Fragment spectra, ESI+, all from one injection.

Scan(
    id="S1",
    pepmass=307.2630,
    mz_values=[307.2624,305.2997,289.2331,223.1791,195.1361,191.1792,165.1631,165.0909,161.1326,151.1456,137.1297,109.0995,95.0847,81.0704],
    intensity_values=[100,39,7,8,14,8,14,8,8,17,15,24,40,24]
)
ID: Ion formula C20H35O2+; adduct and structure open. Retention time: 7.5 min.

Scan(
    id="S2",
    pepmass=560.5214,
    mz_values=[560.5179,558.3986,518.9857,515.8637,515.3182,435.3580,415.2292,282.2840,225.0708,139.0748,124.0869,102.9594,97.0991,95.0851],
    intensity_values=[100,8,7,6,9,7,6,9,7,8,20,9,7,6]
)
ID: Low-mass fragments fit 95.0851 C7H11+. Retention time: 10.5 min.

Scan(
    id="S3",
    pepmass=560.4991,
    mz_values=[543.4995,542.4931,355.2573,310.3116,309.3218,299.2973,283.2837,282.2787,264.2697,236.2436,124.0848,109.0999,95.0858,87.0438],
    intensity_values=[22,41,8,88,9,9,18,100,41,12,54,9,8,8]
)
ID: Low-mass fragments fit 95.0858 C7H11+, 87.0438 C4H7O2+. Retention time: 9.2 min.

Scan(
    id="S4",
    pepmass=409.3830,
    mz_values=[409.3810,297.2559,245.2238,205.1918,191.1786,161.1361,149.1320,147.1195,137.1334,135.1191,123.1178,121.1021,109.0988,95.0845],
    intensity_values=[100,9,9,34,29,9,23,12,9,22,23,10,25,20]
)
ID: Ion formula probably C30H49+. A better scan would help confirm this. Retention time: 10.2 min.

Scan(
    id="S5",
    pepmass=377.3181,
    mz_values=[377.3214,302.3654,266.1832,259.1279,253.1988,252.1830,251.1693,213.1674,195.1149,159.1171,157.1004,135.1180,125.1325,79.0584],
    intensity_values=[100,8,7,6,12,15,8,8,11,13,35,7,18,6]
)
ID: Low-mass fragments fit 157.1004 C12H13+, 125.1325 C9H17+. Retention time: 9.3 min.

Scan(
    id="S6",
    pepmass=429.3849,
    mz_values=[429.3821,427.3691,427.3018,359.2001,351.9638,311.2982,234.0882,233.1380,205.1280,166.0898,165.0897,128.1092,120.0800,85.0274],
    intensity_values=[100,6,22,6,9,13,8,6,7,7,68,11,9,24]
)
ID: Low-mass fragments fit 120.0800 C8H10N+, 85.0274 C4H5O2+. Retention time: 8.1 min.

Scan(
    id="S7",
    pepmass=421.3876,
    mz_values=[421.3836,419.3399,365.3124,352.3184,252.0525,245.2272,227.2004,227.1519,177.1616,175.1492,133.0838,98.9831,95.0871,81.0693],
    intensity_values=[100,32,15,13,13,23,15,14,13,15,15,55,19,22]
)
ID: Low-mass fragments fit 81.0693 C6H9+. Retention time: 9.0 min.

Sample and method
Species: Homo sapiens
Instrument: maXis impact HD
Extract: 90% ethanol-water
Material: stool (fecal swab)
Method: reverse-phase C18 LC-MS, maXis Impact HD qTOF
Title: American Gut Phase 1 - Metabolomics
Accession: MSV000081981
